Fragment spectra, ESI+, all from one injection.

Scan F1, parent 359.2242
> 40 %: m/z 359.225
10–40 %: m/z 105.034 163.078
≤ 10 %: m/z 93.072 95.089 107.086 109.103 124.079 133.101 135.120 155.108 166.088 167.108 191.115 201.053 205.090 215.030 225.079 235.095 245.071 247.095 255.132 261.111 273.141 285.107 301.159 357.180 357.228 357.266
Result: Peaks explained: 247.095 C14H15O4+, 167.108 C10H15O2+, 133.101 C10H13+, 105.034 C7H5O+. Ion formula probably C22H31O4+. RT = 5.0 min

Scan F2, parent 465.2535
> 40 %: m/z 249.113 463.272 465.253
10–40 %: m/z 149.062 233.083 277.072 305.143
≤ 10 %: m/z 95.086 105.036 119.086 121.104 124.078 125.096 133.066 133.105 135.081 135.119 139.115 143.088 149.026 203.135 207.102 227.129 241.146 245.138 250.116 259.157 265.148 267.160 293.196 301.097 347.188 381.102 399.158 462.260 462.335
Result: By mass alone: 135.119 C10H15+, 124.078 C7H10NO+. RT = 5.1 min

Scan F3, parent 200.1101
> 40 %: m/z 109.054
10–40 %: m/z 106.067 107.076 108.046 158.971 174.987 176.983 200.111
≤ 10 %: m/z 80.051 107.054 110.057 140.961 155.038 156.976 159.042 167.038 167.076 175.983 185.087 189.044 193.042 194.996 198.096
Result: Candidate ion formulas, none certain: C10H18NOS+ (44% of fragment height). RT = 5.1 min

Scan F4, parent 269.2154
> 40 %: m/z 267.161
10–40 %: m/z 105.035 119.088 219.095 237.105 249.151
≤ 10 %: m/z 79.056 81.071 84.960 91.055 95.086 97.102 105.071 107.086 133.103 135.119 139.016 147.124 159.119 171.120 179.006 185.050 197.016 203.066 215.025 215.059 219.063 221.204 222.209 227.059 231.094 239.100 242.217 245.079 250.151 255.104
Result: By mass alone: 81.071 C6H9+. RT = 5.2 min

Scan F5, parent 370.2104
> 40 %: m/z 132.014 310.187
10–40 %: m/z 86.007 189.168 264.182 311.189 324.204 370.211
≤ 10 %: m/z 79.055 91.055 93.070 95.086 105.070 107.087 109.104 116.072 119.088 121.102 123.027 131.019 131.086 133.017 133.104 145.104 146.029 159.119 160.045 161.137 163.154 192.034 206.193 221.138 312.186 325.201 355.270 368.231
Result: Neutral losses: CH2O2 to 324.204, C2H4O2 to 310.187. By mass alone: 163.154 C6H19N4O+, 121.102 C9H13+, 116.072 C5H10NO2+, 107.087 C8H11+, 95.086 C7H11+. RT = 5.2 min

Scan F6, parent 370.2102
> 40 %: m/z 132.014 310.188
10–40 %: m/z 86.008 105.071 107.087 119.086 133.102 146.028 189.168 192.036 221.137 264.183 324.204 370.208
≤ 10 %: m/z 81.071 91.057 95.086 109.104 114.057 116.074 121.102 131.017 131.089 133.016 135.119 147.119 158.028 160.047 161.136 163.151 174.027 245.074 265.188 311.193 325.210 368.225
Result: Neutral losses: CH2O2 to 324.204, C2H4O2 to 310.188. By mass alone: 121.102 C9H13+, 107.087 C8H11+, 95.086 C7H11+, 81.071 C6H9+. RT = 5.2 min

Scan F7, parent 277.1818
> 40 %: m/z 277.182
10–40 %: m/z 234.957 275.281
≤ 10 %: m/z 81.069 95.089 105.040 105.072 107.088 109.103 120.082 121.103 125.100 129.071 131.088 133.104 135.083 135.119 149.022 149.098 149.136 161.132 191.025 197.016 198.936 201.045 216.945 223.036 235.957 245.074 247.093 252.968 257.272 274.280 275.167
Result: By mass alone: 135.119 C10H15+, 121.103 C9H13+. RT = 5.2 min

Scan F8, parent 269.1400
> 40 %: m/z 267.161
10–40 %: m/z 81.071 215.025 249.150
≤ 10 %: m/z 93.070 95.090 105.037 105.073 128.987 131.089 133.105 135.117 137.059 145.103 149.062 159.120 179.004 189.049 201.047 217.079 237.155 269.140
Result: Ion formula probably C14H21O5+. A better scan would help confirm this. Some main peaks are unassigned, so the spectrum may be mixed. RT = 5.3 min

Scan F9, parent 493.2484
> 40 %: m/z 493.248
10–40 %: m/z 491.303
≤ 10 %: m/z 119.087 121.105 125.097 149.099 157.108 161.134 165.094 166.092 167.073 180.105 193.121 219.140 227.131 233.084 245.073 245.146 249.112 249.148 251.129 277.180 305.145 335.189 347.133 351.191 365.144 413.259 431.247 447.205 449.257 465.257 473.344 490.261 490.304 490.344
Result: Neutral losses: CO to 465.257, CO2 to 449.257. RT = 5.3 min

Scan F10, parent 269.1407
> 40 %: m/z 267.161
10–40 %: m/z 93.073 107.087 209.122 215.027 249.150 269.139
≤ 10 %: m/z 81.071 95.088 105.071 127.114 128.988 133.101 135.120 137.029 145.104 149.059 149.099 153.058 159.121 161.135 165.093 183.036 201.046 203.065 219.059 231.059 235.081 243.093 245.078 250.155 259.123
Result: Neutral losses: C6H10O5 to 107.087. Ion formula probably C14H21O5+. A better scan would help confirm this. Some main peaks are unassigned, so the spectrum may be mixed. RT = 5.4 min

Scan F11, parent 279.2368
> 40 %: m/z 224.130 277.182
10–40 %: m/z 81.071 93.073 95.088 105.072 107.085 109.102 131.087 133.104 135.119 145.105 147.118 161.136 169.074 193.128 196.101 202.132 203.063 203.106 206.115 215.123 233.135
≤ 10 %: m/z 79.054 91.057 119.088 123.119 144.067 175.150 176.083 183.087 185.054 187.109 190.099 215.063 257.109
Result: No confident match or formula. RT = 5.4 min

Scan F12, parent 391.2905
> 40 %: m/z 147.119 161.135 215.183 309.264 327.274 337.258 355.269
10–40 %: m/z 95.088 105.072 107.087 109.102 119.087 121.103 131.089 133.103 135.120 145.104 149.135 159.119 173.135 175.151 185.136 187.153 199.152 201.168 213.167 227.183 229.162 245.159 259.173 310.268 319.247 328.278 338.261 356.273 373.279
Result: Neutral losses: H2O to 373.279, 2 H2O to 355.269, 3 H2O to 337.258, CH2O2 + H2O to 327.274. By mass alone: 121.103 C9H13+, 109.102 C8H13+, 107.087 C8H11+. Candidate ion formulas, none certain: C21H43O4S+ (96% of fragment height). RT = 5.4 min

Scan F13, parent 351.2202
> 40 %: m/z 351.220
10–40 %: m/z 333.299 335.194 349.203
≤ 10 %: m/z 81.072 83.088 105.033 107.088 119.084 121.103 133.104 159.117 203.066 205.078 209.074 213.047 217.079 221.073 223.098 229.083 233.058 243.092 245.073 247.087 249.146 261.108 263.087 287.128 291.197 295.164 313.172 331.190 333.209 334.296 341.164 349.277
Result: Neutral losses: H2O to 333.209, C2H4O2 to 291.197. Composition C20H31O5+; not identified further. A better scan would help confirm this. RT = 5.5 min

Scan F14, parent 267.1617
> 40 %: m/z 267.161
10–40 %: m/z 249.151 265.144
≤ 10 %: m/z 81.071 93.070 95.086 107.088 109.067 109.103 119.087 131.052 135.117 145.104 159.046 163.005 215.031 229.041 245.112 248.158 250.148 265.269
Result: Neutral losses: H2O to 249.151, C5H8O4 to 135.117. Composition C15H23O4+; not identified further. A better scan would help confirm this. RT = 5.5 min

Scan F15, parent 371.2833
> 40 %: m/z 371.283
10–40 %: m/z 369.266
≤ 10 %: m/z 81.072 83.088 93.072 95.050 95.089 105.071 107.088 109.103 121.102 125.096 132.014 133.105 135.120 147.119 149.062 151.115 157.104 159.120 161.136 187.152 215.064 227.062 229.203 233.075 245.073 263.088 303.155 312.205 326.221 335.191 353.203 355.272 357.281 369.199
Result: By mass alone: 121.102 C9H13+, 109.103 C8H13+. RT = 5.5 min

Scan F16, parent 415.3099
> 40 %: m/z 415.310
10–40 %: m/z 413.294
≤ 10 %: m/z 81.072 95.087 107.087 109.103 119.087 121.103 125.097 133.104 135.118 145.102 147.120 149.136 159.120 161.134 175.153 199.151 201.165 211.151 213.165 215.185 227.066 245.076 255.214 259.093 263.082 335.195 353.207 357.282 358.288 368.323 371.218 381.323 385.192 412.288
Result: Neutral losses: H2S to 381.323. By mass alone: 135.118 C10H15+, 109.103 C8H13+, 107.087 C8H11+, 95.087 C7H11+. RT = 5.5 min

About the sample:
Organism: Homo sapiens
Instrument: impact
Sample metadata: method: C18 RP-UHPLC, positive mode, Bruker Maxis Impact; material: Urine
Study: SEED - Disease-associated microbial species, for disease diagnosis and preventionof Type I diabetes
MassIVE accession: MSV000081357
